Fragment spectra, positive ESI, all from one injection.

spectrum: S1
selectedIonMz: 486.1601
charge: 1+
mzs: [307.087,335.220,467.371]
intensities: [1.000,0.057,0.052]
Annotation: Candidate ion formulas, none certain: C21H28NO12+, score 0.59. Top candidate: [M+NH4]+ of C21H24O12. RT 2360 s. CE 35.

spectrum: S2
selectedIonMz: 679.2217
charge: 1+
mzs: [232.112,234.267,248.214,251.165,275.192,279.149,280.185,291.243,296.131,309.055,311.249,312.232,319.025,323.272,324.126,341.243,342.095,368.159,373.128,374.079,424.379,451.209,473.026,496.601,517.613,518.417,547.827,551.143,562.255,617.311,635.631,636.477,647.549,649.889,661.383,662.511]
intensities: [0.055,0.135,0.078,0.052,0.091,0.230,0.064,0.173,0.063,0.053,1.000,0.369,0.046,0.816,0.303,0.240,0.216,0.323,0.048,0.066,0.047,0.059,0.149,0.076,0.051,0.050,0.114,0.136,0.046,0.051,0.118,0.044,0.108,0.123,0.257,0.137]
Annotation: Ion formula probably C30H40NaO16+. A better scan would help confirm this. Much of the strong signal is not assigned to this ion. RT 2370 s. CE 35.

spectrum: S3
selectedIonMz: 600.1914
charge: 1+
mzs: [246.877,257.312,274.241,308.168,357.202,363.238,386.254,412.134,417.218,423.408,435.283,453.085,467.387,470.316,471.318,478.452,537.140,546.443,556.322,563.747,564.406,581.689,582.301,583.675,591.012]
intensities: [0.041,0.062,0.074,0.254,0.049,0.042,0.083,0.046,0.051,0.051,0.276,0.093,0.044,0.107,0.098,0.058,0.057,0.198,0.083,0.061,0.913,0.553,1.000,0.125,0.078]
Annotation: Ion formula probably C31H30N5O6S+. Much of the strong signal is not assigned to this ion. RT 2380 s. CE 35.

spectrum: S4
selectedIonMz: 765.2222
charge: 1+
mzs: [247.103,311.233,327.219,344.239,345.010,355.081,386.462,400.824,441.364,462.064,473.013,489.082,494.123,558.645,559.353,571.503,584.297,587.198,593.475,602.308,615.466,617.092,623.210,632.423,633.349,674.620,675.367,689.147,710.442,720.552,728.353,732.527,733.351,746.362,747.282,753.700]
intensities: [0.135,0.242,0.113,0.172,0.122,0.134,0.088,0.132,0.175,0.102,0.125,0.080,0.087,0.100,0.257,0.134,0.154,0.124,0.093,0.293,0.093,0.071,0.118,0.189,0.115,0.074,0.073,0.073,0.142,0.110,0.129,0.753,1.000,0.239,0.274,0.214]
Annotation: Ion formula probably C33H42NaO19+. A better scan would help confirm this. Much of the strong signal is not assigned to this ion. RT 2492 s. CE 35.

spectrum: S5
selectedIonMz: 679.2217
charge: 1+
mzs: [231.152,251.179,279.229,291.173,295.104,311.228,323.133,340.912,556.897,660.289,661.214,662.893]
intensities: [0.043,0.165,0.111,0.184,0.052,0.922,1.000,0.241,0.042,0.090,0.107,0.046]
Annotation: Ion formula probably C30H40NaO16+. A better scan would help confirm this. RT 2370 s. CE 35.
Peak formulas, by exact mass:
251.179: C19H23+
279.229: C16H32NaO2+
291.173: C19H24NaO+
323.133: C13H23O9+

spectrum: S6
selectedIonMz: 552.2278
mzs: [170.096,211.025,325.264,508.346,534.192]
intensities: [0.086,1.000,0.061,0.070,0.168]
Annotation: Small ions: 170.096 C12H12N+. RT 2460 s. CE 35.

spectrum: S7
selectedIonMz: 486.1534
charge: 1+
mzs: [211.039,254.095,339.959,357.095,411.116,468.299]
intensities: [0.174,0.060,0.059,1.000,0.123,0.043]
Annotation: No annotation. RT 2425 s. CE 35.

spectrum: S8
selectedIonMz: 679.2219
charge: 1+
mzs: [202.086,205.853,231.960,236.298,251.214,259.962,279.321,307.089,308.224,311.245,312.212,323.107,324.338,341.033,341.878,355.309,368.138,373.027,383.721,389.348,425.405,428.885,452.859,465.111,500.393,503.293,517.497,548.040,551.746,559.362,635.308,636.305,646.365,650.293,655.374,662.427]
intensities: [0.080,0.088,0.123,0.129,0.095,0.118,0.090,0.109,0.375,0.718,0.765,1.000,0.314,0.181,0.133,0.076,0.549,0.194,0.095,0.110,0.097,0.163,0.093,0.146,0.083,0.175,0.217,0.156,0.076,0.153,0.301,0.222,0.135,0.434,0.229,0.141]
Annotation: Ion formula probably C30H40NaO16+. A better scan would help confirm this. Much of the strong signal is not assigned to this ion. RT 2372 s. CE 35.

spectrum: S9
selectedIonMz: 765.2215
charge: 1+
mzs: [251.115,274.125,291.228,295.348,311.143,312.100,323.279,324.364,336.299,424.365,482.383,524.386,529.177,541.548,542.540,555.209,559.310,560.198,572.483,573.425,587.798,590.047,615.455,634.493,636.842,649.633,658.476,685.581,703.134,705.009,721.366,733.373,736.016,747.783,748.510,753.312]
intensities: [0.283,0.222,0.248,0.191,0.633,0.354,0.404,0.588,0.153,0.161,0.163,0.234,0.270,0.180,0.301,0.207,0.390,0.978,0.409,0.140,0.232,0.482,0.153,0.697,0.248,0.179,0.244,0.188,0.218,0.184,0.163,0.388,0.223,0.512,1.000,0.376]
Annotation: Ion formula probably C33H42NaO19+. Much of the strong signal is not assigned to this ion. RT 2496 s. CE 35.

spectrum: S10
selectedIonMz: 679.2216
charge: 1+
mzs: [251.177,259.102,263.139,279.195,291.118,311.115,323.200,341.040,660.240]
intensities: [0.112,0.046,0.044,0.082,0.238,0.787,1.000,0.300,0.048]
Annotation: Ion formula probably C30H40NaO16+. A better scan would help confirm this. RT 2367 s. CE 35.
Peak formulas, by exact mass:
259.102: C8H19O9+
279.195: C17H27O3+
291.118: C23H15+
323.200: C22H27O2+

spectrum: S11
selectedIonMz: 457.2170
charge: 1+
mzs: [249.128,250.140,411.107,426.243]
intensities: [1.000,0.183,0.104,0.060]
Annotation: Candidate ion formulas, none certain: C21H33N2O9+, score 0.10. RT 2400 s. CE 35.

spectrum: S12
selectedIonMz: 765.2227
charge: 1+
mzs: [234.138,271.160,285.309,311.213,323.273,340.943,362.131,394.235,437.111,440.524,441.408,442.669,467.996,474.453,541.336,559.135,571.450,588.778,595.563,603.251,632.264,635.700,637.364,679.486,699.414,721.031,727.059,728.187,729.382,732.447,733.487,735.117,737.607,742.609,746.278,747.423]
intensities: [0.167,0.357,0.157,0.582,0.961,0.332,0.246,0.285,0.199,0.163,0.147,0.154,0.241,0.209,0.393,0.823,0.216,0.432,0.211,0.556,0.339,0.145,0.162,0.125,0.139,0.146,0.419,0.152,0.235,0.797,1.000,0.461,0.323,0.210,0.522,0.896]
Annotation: Ion formula probably C33H42NaO19+. A better scan would help confirm this. Much of the strong signal is not assigned to this ion. RT 2493 s. CE 35.

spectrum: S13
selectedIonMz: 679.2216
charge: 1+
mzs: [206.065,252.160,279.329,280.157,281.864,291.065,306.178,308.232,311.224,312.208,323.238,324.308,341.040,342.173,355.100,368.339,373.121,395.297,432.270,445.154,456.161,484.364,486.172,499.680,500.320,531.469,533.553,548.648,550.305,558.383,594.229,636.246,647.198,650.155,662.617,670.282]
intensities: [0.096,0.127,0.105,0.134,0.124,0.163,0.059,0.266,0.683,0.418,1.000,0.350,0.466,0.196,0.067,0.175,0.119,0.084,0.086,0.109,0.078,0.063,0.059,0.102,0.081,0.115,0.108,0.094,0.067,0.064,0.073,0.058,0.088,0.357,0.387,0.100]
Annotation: Ion formula probably C30H40NaO16+. A better scan would help confirm this. RT 2368 s. CE 35.

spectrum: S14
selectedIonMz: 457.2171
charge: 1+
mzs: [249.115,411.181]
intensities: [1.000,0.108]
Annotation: Candidate ion formulas, none certain: C21H33N2O9+, score 0.09. RT 2391 s. CE 35.

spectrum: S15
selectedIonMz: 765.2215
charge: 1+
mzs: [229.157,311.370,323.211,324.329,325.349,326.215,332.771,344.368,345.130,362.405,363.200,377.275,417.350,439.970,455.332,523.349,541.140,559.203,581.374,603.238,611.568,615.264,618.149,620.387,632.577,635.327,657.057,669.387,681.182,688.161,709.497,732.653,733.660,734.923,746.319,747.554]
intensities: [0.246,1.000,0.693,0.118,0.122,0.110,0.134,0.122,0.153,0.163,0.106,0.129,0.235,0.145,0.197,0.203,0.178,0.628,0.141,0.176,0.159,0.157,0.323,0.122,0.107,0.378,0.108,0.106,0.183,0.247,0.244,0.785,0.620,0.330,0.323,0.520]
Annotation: Ion formula probably C33H42NaO19+. A better scan would help confirm this. Much of the strong signal is not assigned to this ion. RT 2495 s. CE 35.

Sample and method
Listed for the study as a whole: Petroselinum crispum, blank sample
Acquired on: LTQ-FT (Thermo Fisher Scientific)
Sample metadata: tissue: root; cultivar: Paramount; organism: Petroselinum crispum; treatment: cultivation shelf grown
Project: LC-MS analysis of parsley
